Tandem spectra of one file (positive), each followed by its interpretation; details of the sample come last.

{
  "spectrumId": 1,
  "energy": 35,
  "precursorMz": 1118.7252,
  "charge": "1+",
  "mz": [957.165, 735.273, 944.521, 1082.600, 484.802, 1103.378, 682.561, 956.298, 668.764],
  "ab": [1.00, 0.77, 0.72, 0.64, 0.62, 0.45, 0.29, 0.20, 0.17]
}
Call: Ion formula probably C60H96N9O11+. Another ion of the same compound would help confirm this. Some main peaks are unassigned, so the spectrum may be mixed. RT 2261 s.

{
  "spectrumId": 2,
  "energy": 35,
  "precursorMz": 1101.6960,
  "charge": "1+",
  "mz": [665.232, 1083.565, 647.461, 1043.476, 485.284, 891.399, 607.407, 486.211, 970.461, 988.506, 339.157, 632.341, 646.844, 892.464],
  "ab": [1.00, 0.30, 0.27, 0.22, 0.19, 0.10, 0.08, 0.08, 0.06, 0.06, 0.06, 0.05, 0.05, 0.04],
  "ion": ["C30H33N8O10+", "", "", "", "", "", "", "", "", "", "", "", "", ""]
}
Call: Tentatively Aureobasidin A, CCC(C)C1NC(=O)C2CCCN2C(=O)C(Cc2ccccc2)N(C)C(=O)C(Cc2ccccc2)NC(=O)C(C(C)C)N(C)C(=O)C(C(C)CC)OC(=O)C(C(C)(C)O)N(C)C(=O)C(CC(C)C)NC(=O)C(C(C)C)N(C)C1=O or a related isomer (C60H92N8O11, [M+H]+). This scan alone may not settle the call. RT 2252 s.
Structure candidates for C60H92N8O11 [M+H]+, most likely first: Aureobasidin A, CCC(C)C1NC(=O)C2CCCN2C(=O)C(Cc2ccccc2)N(C)C(=O)C(Cc2ccccc2)NC(=O)C(C(C)C)N(C)C(=O)C(C(C)CC)OC(=O)C(C(C)(C)O)N(C)C(=O)C(CC(C)C)NC(=O)C(C(C)C)N(C)C1=O, p=0.52 | CCC(C)C1OC(=O)C(C(C)(C)O)N(C)C(=O)C(CC(C)C)NC(=O)C(C(C)C)N(C)C(=O)C(CC(C)C)NC(=O)C2CCCN2C(=O)C(Cc2ccccc2)N(C)C(=O)C(Cc2ccccc2)NC(=O)C(C(C)C)N(C)C1=O, p=0.03 | none of these, p=0.45

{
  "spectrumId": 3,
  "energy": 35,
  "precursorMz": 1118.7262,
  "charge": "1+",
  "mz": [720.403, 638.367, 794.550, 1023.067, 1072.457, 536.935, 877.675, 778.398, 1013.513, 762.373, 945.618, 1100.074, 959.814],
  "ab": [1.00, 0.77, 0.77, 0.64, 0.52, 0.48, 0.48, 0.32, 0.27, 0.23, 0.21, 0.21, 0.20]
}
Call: Tentatively Aureobasidin A, CCC(C)C1NC(=O)C2CCCN2C(=O)C(Cc2ccccc2)N(C)C(=O)C(Cc2ccccc2)NC(=O)C(C(C)C)N(C)C(=O)C(C(C)CC)OC(=O)C(C(C)(C)O)N(C)C(=O)C(CC(C)C)NC(=O)C(C(C)C)N(C)C1=O or a related isomer (C60H92N8O11, [M+NH4]+). Another ion of the same compound would help confirm this. RT 2264 s.

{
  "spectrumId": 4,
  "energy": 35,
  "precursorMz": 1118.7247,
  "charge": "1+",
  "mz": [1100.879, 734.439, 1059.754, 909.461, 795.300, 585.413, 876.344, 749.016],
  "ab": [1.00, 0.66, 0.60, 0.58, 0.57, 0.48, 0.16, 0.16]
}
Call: Ion formula probably C60H96N9O11+. Another ion of the same compound would help confirm this. Some main peaks are unassigned, so the spectrum may be mixed. RT 2259 s.

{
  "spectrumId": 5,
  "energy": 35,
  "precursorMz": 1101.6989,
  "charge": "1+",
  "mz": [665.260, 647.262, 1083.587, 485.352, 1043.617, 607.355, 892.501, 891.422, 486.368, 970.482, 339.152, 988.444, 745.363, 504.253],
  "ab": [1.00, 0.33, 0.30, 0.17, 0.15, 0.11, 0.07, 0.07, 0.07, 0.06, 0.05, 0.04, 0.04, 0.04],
  "ion": ["C32H37N6O10+", "", "", "", "C56H83N8O11+ loss of C4H10", "", "C48H70N5O11+", "", "", "", "", "", "", ""]
}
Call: Tentatively Aureobasidin A, CCC(C)C1NC(=O)C2CCCN2C(=O)C(Cc2ccccc2)N(C)C(=O)C(Cc2ccccc2)NC(=O)C(C(C)C)N(C)C(=O)C(C(C)CC)OC(=O)C(C(C)(C)O)N(C)C(=O)C(CC(C)C)NC(=O)C(C(C)C)N(C)C1=O or a related isomer (C60H92N8O11, [M+H]+). This scan alone may not settle the call. RT 2267 s.
Structure candidates for C60H92N8O11 [M+H]+, most likely first: Aureobasidin A, CCC(C)C1NC(=O)C2CCCN2C(=O)C(Cc2ccccc2)N(C)C(=O)C(Cc2ccccc2)NC(=O)C(C(C)C)N(C)C(=O)C(C(C)CC)OC(=O)C(C(C)(C)O)N(C)C(=O)C(CC(C)C)NC(=O)C(C(C)C)N(C)C1=O, p=0.52 | CCC(C)C1OC(=O)C(C(C)(C)O)N(C)C(=O)C(CC(C)C)NC(=O)C(C(C)C)N(C)C(=O)C(CC(C)C)NC(=O)C2CCCN2C(=O)C(Cc2ccccc2)N(C)C(=O)C(Cc2ccccc2)NC(=O)C(C(C)C)N(C)C1=O, p=0.09 | CCC(C)C1NC(=O)C2CCCN2C(=O)C(Cc2ccccc2)N(C)C(=O)C(Cc2ccccc2)NC(=O)C(C(C)C)N(C)C(=O)C(C(C)CC)OC(=O)C(C(O)CC)N(C)C(=O)C(CC(C)C)NC(=O)C(C(C)C)N(C)C1=O, p=0.04 | CCC(C)C1N=C(O)C2CCCN2C(=O)C(C(O)c2ccccc2)N(C)C(=O)C(Cc2ccccc2)N=C(O)C(C(C)C)N(C)C(=O)C(C(C)CC)OC(=O)C(C(C)C)N(C)C(=O)C(CC(C)C)N=C(O)C(C(C)C)N(C)C1=O, p=0.04 | CCC(C)C1NC(=O)C2CCCN2C(=O)C(Cc2ccccc2)N(C)C(=O)C(Cc2ccccc2)NC(=O)C(C(C)C)N(C)C(=O)C(C(C)CC)OC(=O)C(C(C)CO)N(C)C(=O)C(CC(C)C)NC(=O)C(C(C)C)N(C)C1=O, p=0.03 | none of these, p=0.28

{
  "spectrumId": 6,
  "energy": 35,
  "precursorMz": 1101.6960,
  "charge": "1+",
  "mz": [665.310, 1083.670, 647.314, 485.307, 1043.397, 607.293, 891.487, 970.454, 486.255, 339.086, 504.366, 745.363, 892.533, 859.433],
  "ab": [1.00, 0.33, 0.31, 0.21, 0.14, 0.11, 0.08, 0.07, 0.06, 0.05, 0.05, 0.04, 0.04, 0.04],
  "ion": ["", "", "", "", "", "", "C47H67N6O11+", "", "", "", "", "", "", ""]
}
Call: Tentatively Aureobasidin A, CCC(C)C1NC(=O)C2CCCN2C(=O)C(Cc2ccccc2)N(C)C(=O)C(Cc2ccccc2)NC(=O)C(C(C)C)N(C)C(=O)C(C(C)CC)OC(=O)C(C(C)(C)O)N(C)C(=O)C(CC(C)C)NC(=O)C(C(C)C)N(C)C1=O or a related isomer (C60H92N8O11, [M+H]+). RT 2257 s.
Structure candidates for C60H92N8O11 [M+H]+, most likely first: Aureobasidin A, CCC(C)C1NC(=O)C2CCCN2C(=O)C(Cc2ccccc2)N(C)C(=O)C(Cc2ccccc2)NC(=O)C(C(C)C)N(C)C(=O)C(C(C)CC)OC(=O)C(C(C)(C)O)N(C)C(=O)C(CC(C)C)NC(=O)C(C(C)C)N(C)C1=O, p=0.56 | none of these, p=0.44

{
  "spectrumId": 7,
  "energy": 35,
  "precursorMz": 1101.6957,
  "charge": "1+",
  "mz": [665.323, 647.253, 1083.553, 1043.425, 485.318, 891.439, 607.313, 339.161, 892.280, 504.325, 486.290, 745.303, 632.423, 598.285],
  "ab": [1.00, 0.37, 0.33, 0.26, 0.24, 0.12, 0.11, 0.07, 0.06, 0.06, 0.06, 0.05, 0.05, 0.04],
  "ion": ["", "", "", "", "", "", "", "", "", "", "", "C39H45N4O11+", "", ""]
}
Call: Tentatively Aureobasidin A, CCC(C)C1NC(=O)C2CCCN2C(=O)C(Cc2ccccc2)N(C)C(=O)C(Cc2ccccc2)NC(=O)C(C(C)C)N(C)C(=O)C(C(C)CC)OC(=O)C(C(C)(C)O)N(C)C(=O)C(CC(C)C)NC(=O)C(C(C)C)N(C)C1=O or a related isomer (C60H92N8O11, [M+H]+). RT 2248 s.
Structure candidates for C60H92N8O11 [M+H]+, most likely first: Aureobasidin A, CCC(C)C1NC(=O)C2CCCN2C(=O)C(Cc2ccccc2)N(C)C(=O)C(Cc2ccccc2)NC(=O)C(C(C)C)N(C)C(=O)C(C(C)CC)OC(=O)C(C(C)(C)O)N(C)C(=O)C(CC(C)C)NC(=O)C(C(C)C)N(C)C1=O, p=0.56 | CCC(C)C1OC(=O)C(C(C)(C)O)N(C)C(=O)C(CC(C)C)NC(=O)C(C(C)C)N(C)C(=O)C(CC(C)C)NC(=O)C2CCCN2C(=O)C(Cc2ccccc2)N(C)C(=O)C(Cc2ccccc2)NC(=O)C(C(C)C)N(C)C1=O, p=0.04 | none of these, p=0.40

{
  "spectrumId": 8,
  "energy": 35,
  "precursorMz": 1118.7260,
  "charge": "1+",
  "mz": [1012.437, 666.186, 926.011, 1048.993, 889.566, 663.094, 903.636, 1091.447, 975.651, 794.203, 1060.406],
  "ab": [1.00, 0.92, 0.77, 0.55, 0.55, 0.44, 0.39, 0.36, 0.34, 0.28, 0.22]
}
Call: Ion formula probably C60H96N9O11+. Another ion of the same compound would help confirm this. Some main peaks are unassigned, so the spectrum may be mixed. RT 2270 s.

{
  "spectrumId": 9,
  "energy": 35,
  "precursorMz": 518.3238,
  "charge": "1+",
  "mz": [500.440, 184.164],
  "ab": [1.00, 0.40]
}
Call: The ion is C26H49NO7P+. This scan alone may not settle the call. Some main peaks are unassigned, so the spectrum may be mixed. RT 2262 s.

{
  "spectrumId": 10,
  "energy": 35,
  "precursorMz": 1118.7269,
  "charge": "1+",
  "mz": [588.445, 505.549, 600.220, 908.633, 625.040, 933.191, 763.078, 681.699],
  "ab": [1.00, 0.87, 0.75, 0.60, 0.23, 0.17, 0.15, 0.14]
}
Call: Ion formula probably C60H96N9O11+. Another ion of the same compound would help confirm this. Some main peaks are unassigned, so the spectrum may be mixed. RT 2274 s.

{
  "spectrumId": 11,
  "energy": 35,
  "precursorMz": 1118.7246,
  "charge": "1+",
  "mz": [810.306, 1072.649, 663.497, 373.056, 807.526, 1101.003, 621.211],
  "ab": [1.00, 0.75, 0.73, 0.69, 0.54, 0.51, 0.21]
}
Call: Ion formula probably C60H96N9O11+. Another ion of the same compound would help confirm this. RT 2252 s.

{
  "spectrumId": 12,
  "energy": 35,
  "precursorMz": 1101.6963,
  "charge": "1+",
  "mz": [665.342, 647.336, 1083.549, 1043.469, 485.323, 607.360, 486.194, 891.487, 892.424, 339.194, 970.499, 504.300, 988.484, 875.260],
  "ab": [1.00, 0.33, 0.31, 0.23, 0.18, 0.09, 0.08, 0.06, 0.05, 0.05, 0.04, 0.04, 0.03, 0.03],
  "ion": ["", "", "", "", "", "", "", "C47H67N6O11+", "", "", "", "", "", ""]
}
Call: Tentatively Aureobasidin A, CCC(C)C1NC(=O)C2CCCN2C(=O)C(Cc2ccccc2)N(C)C(=O)C(Cc2ccccc2)NC(=O)C(C(C)C)N(C)C(=O)C(C(C)CC)OC(=O)C(C(C)(C)O)N(C)C(=O)C(CC(C)C)NC(=O)C(C(C)C)N(C)C1=O or a related isomer (C60H92N8O11, [M+H]+). This scan alone may not settle the call. RT 2261 s.
Structure candidates for C60H92N8O11 [M+H]+, most likely first: Aureobasidin A, CCC(C)C1NC(=O)C2CCCN2C(=O)C(Cc2ccccc2)N(C)C(=O)C(Cc2ccccc2)NC(=O)C(C(C)C)N(C)C(=O)C(C(C)CC)OC(=O)C(C(C)(C)O)N(C)C(=O)C(CC(C)C)NC(=O)C(C(C)C)N(C)C1=O, p=0.52 | CCC(C)C1OC(=O)C(C(C)(C)O)N(C)C(=O)C(CC(C)C)NC(=O)C(C(C)C)N(C)C(=O)C(CC(C)C)NC(=O)C2CCCN2C(=O)C(Cc2ccccc2)N(C)C(=O)C(Cc2ccccc2)NC(=O)C(C(C)C)N(C)C1=O, p=0.09 | CCC(C)C1NC(=O)C2CCCN2C(=O)C(Cc2ccccc2)N(C)C(=O)C(Cc2ccccc2)NC(=O)C(C(C)C)N(C)C(=O)C(C(C)CC)OC(=O)C(C(O)CC)N(C)C(=O)C(CC(C)C)NC(=O)C(C(C)C)N(C)C1=O, p=0.05 | CCC(C)C1N=C(O)C2CCCN2C(=O)C(C(O)c2ccccc2)N(C)C(=O)C(Cc2ccccc2)N=C(O)C(C(C)C)N(C)C(=O)C(C(C)CC)OC(=O)C(C(C)C)N(C)C(=O)C(CC(C)C)N=C(O)C(C(C)C)N(C)C1=O, p=0.04 | CCC(C)C1NC(=O)C2CCCN2C(=O)C(Cc2ccccc2)N(C)C(=O)C(Cc2ccccc2)NC(=O)C(C(C)C)N(C)C(=O)C(C(C)CC)OC(=O)C(C(C)(C)O)N(C)C(=O)C(C(C)CC)NC(=O)C(C(C)C)N(C)C1=O, p=0.03 | none of these, p=0.27

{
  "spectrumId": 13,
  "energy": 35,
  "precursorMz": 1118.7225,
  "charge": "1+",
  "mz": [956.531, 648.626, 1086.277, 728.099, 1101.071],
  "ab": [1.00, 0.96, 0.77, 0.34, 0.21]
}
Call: Ion formula probably C60H96N9O11+. Another ion of the same compound would help confirm this. Some main peaks are unassigned, so the spectrum may be mixed. RT 2266 s.

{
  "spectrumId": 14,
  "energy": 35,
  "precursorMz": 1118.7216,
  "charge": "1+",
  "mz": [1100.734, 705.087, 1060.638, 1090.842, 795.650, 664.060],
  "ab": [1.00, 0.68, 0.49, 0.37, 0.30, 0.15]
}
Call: Ion formula probably C60H96N9O11+. Another ion of the same compound would help confirm this. Some main peaks are unassigned, so the spectrum may be mixed. RT 2276 s.

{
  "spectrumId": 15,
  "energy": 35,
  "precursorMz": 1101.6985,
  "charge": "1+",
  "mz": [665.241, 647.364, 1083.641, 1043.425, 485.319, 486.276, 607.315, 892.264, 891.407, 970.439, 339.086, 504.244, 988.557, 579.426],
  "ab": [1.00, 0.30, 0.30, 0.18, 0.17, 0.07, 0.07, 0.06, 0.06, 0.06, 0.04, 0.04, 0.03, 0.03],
  "ion": ["C33H37N4O11+", "", "", "", "", "", "", "", "", "", "", "", "", ""]
}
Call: Tentatively Aureobasidin A, CCC(C)C1NC(=O)C2CCCN2C(=O)C(Cc2ccccc2)N(C)C(=O)C(Cc2ccccc2)NC(=O)C(C(C)C)N(C)C(=O)C(C(C)CC)OC(=O)C(C(C)(C)O)N(C)C(=O)C(CC(C)C)NC(=O)C(C(C)C)N(C)C1=O or a related isomer (C60H92N8O11, [M+H]+). This scan alone may not settle the call. RT 2265 s.
Structure candidates for C60H92N8O11 [M+H]+, most likely first: Aureobasidin A, CCC(C)C1NC(=O)C2CCCN2C(=O)C(Cc2ccccc2)N(C)C(=O)C(Cc2ccccc2)NC(=O)C(C(C)C)N(C)C(=O)C(C(C)CC)OC(=O)C(C(C)(C)O)N(C)C(=O)C(CC(C)C)NC(=O)C(C(C)C)N(C)C1=O, p=0.52 | CCC(C)C1OC(=O)C(C(C)(C)O)N(C)C(=O)C(CC(C)C)NC(=O)C(C(C)C)N(C)C(=O)C(CC(C)C)NC(=O)C2CCCN2C(=O)C(Cc2ccccc2)N(C)C(=O)C(Cc2ccccc2)NC(=O)C(C(C)C)N(C)C1=O, p=0.07 | CCC(C)C1NC(=O)C2CCCN2C(=O)C(Cc2ccccc2)N(C)C(=O)C(Cc2ccccc2)NC(=O)C(C(C)C)N(C)C(=O)C(C(C)CC)OC(=O)C(C(C)CO)N(C)C(=O)C(CC(C)C)NC(=O)C(C(C)C)N(C)C1=O, p=0.03 | none of these, p=0.38

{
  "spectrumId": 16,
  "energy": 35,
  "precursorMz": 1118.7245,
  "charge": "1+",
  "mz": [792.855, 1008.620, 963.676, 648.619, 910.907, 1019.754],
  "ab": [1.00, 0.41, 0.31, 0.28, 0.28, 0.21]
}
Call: Ion formula probably C60H96N9O11+. Another ion of the same compound would help confirm this. Some main peaks are unassigned, so the spectrum may be mixed. RT 2257 s.

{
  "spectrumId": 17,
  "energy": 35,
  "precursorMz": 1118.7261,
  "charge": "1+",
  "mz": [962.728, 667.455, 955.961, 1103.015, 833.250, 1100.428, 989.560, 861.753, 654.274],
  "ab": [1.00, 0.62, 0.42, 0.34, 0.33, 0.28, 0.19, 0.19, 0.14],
  "ion": ["", "", "", "", "", "", "", "C57H93N6+", "C32H40N5O10+"]
}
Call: Ion formula probably C60H96N9O11+. Another ion of the same compound would help confirm this. RT 2255 s.

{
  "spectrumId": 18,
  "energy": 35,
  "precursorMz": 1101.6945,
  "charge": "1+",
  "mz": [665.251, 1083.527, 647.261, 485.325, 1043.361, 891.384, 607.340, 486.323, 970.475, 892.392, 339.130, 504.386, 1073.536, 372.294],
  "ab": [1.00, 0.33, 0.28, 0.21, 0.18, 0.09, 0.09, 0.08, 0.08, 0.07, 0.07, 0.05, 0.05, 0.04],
  "ion": ["", "", "", "", "", "", "", "", "", "", "", "", "", "C18H38N5O3+"]
}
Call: Tentatively Aureobasidin A, CCC(C)C1NC(=O)C2CCCN2C(=O)C(Cc2ccccc2)N(C)C(=O)C(Cc2ccccc2)NC(=O)C(C(C)C)N(C)C(=O)C(C(C)CC)OC(=O)C(C(C)(C)O)N(C)C(=O)C(CC(C)C)NC(=O)C(C(C)C)N(C)C1=O or a related isomer (C60H92N8O11, [M+H]+). This scan alone may not settle the call. RT 2263 s.
Structure candidates for C60H92N8O11 [M+H]+, most likely first: Aureobasidin A, CCC(C)C1NC(=O)C2CCCN2C(=O)C(Cc2ccccc2)N(C)C(=O)C(Cc2ccccc2)NC(=O)C(C(C)C)N(C)C(=O)C(C(C)CC)OC(=O)C(C(C)(C)O)N(C)C(=O)C(CC(C)C)NC(=O)C(C(C)C)N(C)C1=O, p=0.52 | CCC(C)C1OC(=O)C(C(C)(C)O)N(C)C(=O)C(CC(C)C)NC(=O)C(C(C)C)N(C)C(=O)C(CC(C)C)NC(=O)C2CCCN2C(=O)C(Cc2ccccc2)N(C)C(=O)C(Cc2ccccc2)NC(=O)C(C(C)C)N(C)C1=O, p=0.09 | CCC(C)C1NC(=O)C2CCCN2C(=O)C(Cc2ccccc2)N(C)C(=O)C(Cc2ccccc2)NC(=O)C(C(C)C)N(C)C(=O)C(C(C)CC)OC(=O)C(C(O)CC)N(C)C(=O)C(CC(C)C)NC(=O)C(C(C)C)N(C)C1=O, p=0.04 | CCC(C)C1N=C(O)C2CCCN2C(=O)C(C(O)c2ccccc2)N(C)C(=O)C(Cc2ccccc2)N=C(O)C(C(C)C)N(C)C(=O)C(C(C)CC)OC(=O)C(C(C)C)N(C)C(=O)C(CC(C)C)N=C(O)C(C(C)C)N(C)C1=O, p=0.04 | CCC(C)C1NC(=O)C2CCCN2C(=O)C(Cc2ccccc2)N(C)C(=O)C(Cc2ccccc2)NC(=O)C(C(C)C)N(C)C(=O)C(C(C)CC)OC(=O)C(C(C)CO)N(C)C(=O)C(CC(C)C)NC(=O)C(C(C)C)N(C)C1=O, p=0.03 | none of these, p=0.28

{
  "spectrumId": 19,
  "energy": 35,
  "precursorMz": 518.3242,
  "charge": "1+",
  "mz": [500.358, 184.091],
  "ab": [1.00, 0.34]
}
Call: Ion formula probably C26H49NO7P+. This scan alone may not settle the call. Some main peaks are unassigned, so the spectrum may be mixed. RT 2250 s.

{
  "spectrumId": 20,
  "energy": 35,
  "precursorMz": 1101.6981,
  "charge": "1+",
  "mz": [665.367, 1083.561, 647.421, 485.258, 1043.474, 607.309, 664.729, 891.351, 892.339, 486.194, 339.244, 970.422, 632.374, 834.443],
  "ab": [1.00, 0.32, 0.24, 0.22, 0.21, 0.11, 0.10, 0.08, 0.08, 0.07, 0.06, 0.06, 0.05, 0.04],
  "ion": ["", "", "", "", "", "", "", "", "", "", "", "", "", "C43H60N7O10+"]
}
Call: Tentatively Aureobasidin A, CCC(C)C1NC(=O)C2CCCN2C(=O)C(Cc2ccccc2)N(C)C(=O)C(Cc2ccccc2)NC(=O)C(C(C)C)N(C)C(=O)C(C(C)CC)OC(=O)C(C(C)(C)O)N(C)C(=O)C(CC(C)C)NC(=O)C(C(C)C)N(C)C1=O or a related isomer (C60H92N8O11, [M+H]+). This scan alone may not settle the call. RT 2260 s.
Structure candidates for C60H92N8O11 [M+H]+, most likely first: Aureobasidin A, CCC(C)C1NC(=O)C2CCCN2C(=O)C(Cc2ccccc2)N(C)C(=O)C(Cc2ccccc2)NC(=O)C(C(C)C)N(C)C(=O)C(C(C)CC)OC(=O)C(C(C)(C)O)N(C)C(=O)C(CC(C)C)NC(=O)C(C(C)C)N(C)C1=O, p=0.52 | CCC(C)C1OC(=O)C(C(C)(C)O)N(C)C(=O)C(CC(C)C)NC(=O)C(C(C)C)N(C)C(=O)C(CC(C)C)NC(=O)C2CCCN2C(=O)C(Cc2ccccc2)N(C)C(=O)C(Cc2ccccc2)NC(=O)C(C(C)C)N(C)C1=O, p=0.09 | CCC(C)C1NC(=O)C2CCCN2C(=O)C(Cc2ccccc2)N(C)C(=O)C(Cc2ccccc2)NC(=O)C(C(C)C)N(C)C(=O)C(C(C)CC)OC(=O)C(C(O)CC)N(C)C(=O)C(CC(C)C)NC(=O)C(C(C)C)N(C)C1=O, p=0.05 | CCC(C)C1N=C(O)C2CCCN2C(=O)C(C(O)c2ccccc2)N(C)C(=O)C(Cc2ccccc2)N=C(O)C(C(C)C)N(C)C(=O)C(C(C)CC)OC(=O)C(C(C)C)N(C)C(=O)C(CC(C)C)N=C(O)C(C(C)C)N(C)C1=O, p=0.04 | CCC(C)C1NC(=O)C2CCCN2C(=O)C(Cc2ccccc2)N(C)C(=O)C(Cc2ccccc2)NC(=O)C(C(C)C)N(C)C(=O)C(C(C)CC)OC(=O)C(C(C)(C)O)N(C)C(=O)C(C(C)CC)NC(=O)C(C(C)C)N(C)C1=O, p=0.03 | none of these, p=0.27

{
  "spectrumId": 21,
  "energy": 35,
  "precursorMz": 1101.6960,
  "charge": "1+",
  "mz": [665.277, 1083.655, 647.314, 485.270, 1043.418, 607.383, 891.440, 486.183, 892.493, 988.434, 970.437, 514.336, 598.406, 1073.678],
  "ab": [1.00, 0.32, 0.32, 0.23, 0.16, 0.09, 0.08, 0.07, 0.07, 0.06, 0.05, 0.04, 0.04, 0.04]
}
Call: Tentatively Aureobasidin A, CCC(C)C1NC(=O)C2CCCN2C(=O)C(Cc2ccccc2)N(C)C(=O)C(Cc2ccccc2)NC(=O)C(C(C)C)N(C)C(=O)C(C(C)CC)OC(=O)C(C(C)(C)O)N(C)C(=O)C(CC(C)C)NC(=O)C(C(C)C)N(C)C1=O or a related isomer (C60H92N8O11, [M+H]+). RT 2269 s.
Structure candidates for C60H92N8O11 [M+H]+, most likely first: Aureobasidin A, CCC(C)C1NC(=O)C2CCCN2C(=O)C(Cc2ccccc2)N(C)C(=O)C(Cc2ccccc2)NC(=O)C(C(C)C)N(C)C(=O)C(C(C)CC)OC(=O)C(C(C)(C)O)N(C)C(=O)C(CC(C)C)NC(=O)C(C(C)C)N(C)C1=O, p=0.56 | none of these, p=0.44

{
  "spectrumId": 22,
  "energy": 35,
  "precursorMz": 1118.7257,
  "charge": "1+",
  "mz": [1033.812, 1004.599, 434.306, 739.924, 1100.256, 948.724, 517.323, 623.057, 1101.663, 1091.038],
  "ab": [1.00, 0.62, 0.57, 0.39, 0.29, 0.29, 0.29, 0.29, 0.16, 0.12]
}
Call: Ion formula probably C60H96N9O11+. Another ion of the same compound would help confirm this. Some main peaks are unassigned, so the spectrum may be mixed. RT 2248 s.

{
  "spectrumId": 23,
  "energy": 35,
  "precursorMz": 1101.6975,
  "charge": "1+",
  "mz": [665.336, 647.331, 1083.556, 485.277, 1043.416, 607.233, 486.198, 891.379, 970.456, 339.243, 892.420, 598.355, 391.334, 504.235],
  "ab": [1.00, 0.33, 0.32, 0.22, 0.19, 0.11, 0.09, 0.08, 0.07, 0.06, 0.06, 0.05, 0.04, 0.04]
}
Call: Tentatively Aureobasidin A, CCC(C)C1NC(=O)C2CCCN2C(=O)C(Cc2ccccc2)N(C)C(=O)C(Cc2ccccc2)NC(=O)C(C(C)C)N(C)C(=O)C(C(C)CC)OC(=O)C(C(C)(C)O)N(C)C(=O)C(CC(C)C)NC(=O)C(C(C)C)N(C)C1=O or a related isomer (C60H92N8O11, [M+H]+). This scan alone may not settle the call. RT 2273 s.
Structure candidates for C60H92N8O11 [M+H]+, most likely first: Aureobasidin A, CCC(C)C1NC(=O)C2CCCN2C(=O)C(Cc2ccccc2)N(C)C(=O)C(Cc2ccccc2)NC(=O)C(C(C)C)N(C)C(=O)C(C(C)CC)OC(=O)C(C(C)(C)O)N(C)C(=O)C(CC(C)C)NC(=O)C(C(C)C)N(C)C1=O, p=0.52 | CCC(C)C1OC(=O)C(C(C)(C)O)N(C)C(=O)C(CC(C)C)NC(=O)C(C(C)C)N(C)C(=O)C(CC(C)C)NC(=O)C2CCCN2C(=O)C(Cc2ccccc2)N(C)C(=O)C(Cc2ccccc2)NC(=O)C(C(C)C)N(C)C1=O, p=0.09 | CCC(C)C1NC(=O)C2CCCN2C(=O)C(Cc2ccccc2)N(C)C(=O)C(Cc2ccccc2)NC(=O)C(C(C)C)N(C)C(=O)C(C(C)CC)OC(=O)C(C(O)CC)N(C)C(=O)C(CC(C)C)NC(=O)C(C(C)C)N(C)C1=O, p=0.04 | CCC(C)C1N=C(O)C2CCCN2C(=O)C(C(O)c2ccccc2)N(C)C(=O)C(Cc2ccccc2)N=C(O)C(C(C)C)N(C)C(=O)C(C(C)CC)OC(=O)C(C(C)C)N(C)C(=O)C(CC(C)C)N=C(O)C(C(C)C)N(C)C1=O, p=0.04 | CCC(C)C1NC(=O)C2CCCN2C(=O)C(Cc2ccccc2)N(C)C(=O)C(Cc2ccccc2)NC(=O)C(C(C)C)N(C)C(=O)C(C(C)CC)OC(=O)C(C(C)CO)N(C)C(=O)C(CC(C)C)NC(=O)C(C(C)C)N(C)C1=O, p=0.03 | none of these, p=0.28

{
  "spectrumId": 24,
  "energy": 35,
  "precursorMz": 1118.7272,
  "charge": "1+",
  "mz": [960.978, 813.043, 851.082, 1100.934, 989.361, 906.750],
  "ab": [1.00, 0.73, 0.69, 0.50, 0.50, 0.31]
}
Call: Ion formula probably C60H96N9O11+. Another ion of the same compound would help confirm this. Some main peaks are unassigned, so the spectrum may be mixed. RT 2250 s.

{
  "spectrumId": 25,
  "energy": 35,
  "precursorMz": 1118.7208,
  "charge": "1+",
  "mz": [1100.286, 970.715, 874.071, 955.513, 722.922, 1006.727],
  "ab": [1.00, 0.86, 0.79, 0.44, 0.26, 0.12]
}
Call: Ion formula probably C60H96N9O11+. Another ion of the same compound would help confirm this. Some main peaks are unassigned, so the spectrum may be mixed. RT 2263 s.

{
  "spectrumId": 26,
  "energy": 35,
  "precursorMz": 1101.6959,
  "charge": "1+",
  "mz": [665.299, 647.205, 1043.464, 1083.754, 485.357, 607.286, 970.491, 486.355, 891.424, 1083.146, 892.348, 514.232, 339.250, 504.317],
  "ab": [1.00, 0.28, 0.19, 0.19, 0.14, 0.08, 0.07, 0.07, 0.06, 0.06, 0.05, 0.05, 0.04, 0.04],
  "ion": ["", "C31H31N6O10+", "", "", "", "", "", "", "", "", "", "", "", ""]
}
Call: Tentatively Aureobasidin A, CCC(C)C1NC(=O)C2CCCN2C(=O)C(Cc2ccccc2)N(C)C(=O)C(Cc2ccccc2)NC(=O)C(C(C)C)N(C)C(=O)C(C(C)CC)OC(=O)C(C(C)(C)O)N(C)C(=O)C(CC(C)C)NC(=O)C(C(C)C)N(C)C1=O or a related isomer (C60H92N8O11, [M+H]+). This scan alone may not settle the call. RT 2250 s.
Structure candidates for C60H92N8O11 [M+H]+, most likely first: Aureobasidin A, CCC(C)C1NC(=O)C2CCCN2C(=O)C(Cc2ccccc2)N(C)C(=O)C(Cc2ccccc2)NC(=O)C(C(C)C)N(C)C(=O)C(C(C)CC)OC(=O)C(C(C)(C)O)N(C)C(=O)C(CC(C)C)NC(=O)C(C(C)C)N(C)C1=O, p=0.52 | CCC(C)C1OC(=O)C(C(C)(C)O)N(C)C(=O)C(CC(C)C)NC(=O)C(C(C)C)N(C)C(=O)C(CC(C)C)NC(=O)C2CCCN2C(=O)C(Cc2ccccc2)N(C)C(=O)C(Cc2ccccc2)NC(=O)C(C(C)C)N(C)C1=O, p=0.03 | none of these, p=0.45

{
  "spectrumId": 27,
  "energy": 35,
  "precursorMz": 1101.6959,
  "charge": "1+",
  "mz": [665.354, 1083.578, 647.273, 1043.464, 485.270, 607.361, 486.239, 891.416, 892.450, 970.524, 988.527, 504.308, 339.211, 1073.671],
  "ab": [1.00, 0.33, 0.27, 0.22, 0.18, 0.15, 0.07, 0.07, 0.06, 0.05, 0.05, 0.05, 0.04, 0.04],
  "ion": ["", "", "", "", "", "", "", "", "", "", "", "", "", "C58H89N8O11+ loss of C2H4"]
}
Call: Tentatively Aureobasidin A, CCC(C)C1NC(=O)C2CCCN2C(=O)C(Cc2ccccc2)N(C)C(=O)C(Cc2ccccc2)NC(=O)C(C(C)C)N(C)C(=O)C(C(C)CC)OC(=O)C(C(C)(C)O)N(C)C(=O)C(CC(C)C)NC(=O)C(C(C)C)N(C)C1=O or a related isomer (C60H92N8O11, [M+H]+). This scan alone may not settle the call. RT 2271 s.
Structure candidates for C60H92N8O11 [M+H]+, most likely first: Aureobasidin A, CCC(C)C1NC(=O)C2CCCN2C(=O)C(Cc2ccccc2)N(C)C(=O)C(Cc2ccccc2)NC(=O)C(C(C)C)N(C)C(=O)C(C(C)CC)OC(=O)C(C(C)(C)O)N(C)C(=O)C(CC(C)C)NC(=O)C(C(C)C)N(C)C1=O, p=0.52 | CCC(C)C1OC(=O)C(C(C)(C)O)N(C)C(=O)C(CC(C)C)NC(=O)C(C(C)C)N(C)C(=O)C(CC(C)C)NC(=O)C2CCCN2C(=O)C(Cc2ccccc2)N(C)C(=O)C(Cc2ccccc2)NC(=O)C(C(C)C)N(C)C1=O, p=0.07 | CCC(C)C1NC(=O)C2CCCN2C(=O)C(Cc2ccccc2)N(C)C(=O)C(Cc2ccccc2)NC(=O)C(C(C)C)N(C)C(=O)C(C(C)CC)OC(=O)C(C(C)CO)N(C)C(=O)C(CC(C)C)NC(=O)C(C(C)C)N(C)C1=O, p=0.03 | none of these, p=0.38

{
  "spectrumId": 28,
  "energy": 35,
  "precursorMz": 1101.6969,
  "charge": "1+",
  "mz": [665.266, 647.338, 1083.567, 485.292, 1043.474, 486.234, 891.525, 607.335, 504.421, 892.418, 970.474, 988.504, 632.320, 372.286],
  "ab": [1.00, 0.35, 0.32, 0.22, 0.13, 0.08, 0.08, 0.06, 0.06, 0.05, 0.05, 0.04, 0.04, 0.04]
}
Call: Tentatively Aureobasidin A, CCC(C)C1NC(=O)C2CCCN2C(=O)C(Cc2ccccc2)N(C)C(=O)C(Cc2ccccc2)NC(=O)C(C(C)C)N(C)C(=O)C(C(C)CC)OC(=O)C(C(C)(C)O)N(C)C(=O)C(CC(C)C)NC(=O)C(C(C)C)N(C)C1=O or a related isomer (C60H92N8O11, [M+H]+). RT 2256 s.
Structure candidates for C60H92N8O11 [M+H]+, most likely first: Aureobasidin A, CCC(C)C1NC(=O)C2CCCN2C(=O)C(Cc2ccccc2)N(C)C(=O)C(Cc2ccccc2)NC(=O)C(C(C)C)N(C)C(=O)C(C(C)CC)OC(=O)C(C(C)(C)O)N(C)C(=O)C(CC(C)C)NC(=O)C(C(C)C)N(C)C1=O, p=0.56 | none of these, p=0.44

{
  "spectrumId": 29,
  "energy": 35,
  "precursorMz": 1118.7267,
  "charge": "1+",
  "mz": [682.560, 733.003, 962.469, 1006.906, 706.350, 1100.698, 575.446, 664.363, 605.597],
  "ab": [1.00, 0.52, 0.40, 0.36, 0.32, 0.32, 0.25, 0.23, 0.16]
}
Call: Tentatively Aureobasidin A, CCC(C)C1NC(=O)C2CCCN2C(=O)C(Cc2ccccc2)N(C)C(=O)C(Cc2ccccc2)NC(=O)C(C(C)C)N(C)C(=O)C(C(C)CC)OC(=O)C(C(C)(C)O)N(C)C(=O)C(CC(C)C)NC(=O)C(C(C)C)N(C)C1=O or a related isomer (C60H92N8O11, [M+NH4]+). Another ion of the same compound would help confirm this. RT 2272 s.

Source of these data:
Organism listed for the study: Brassica oleracea var. capitata
Acquired on: LTQ-FT (Thermo Fisher Scientific)
Run details: organism: Brassica oleracea var. capitata; cultivar: YR Tenkuu; tissue: leaf
Title: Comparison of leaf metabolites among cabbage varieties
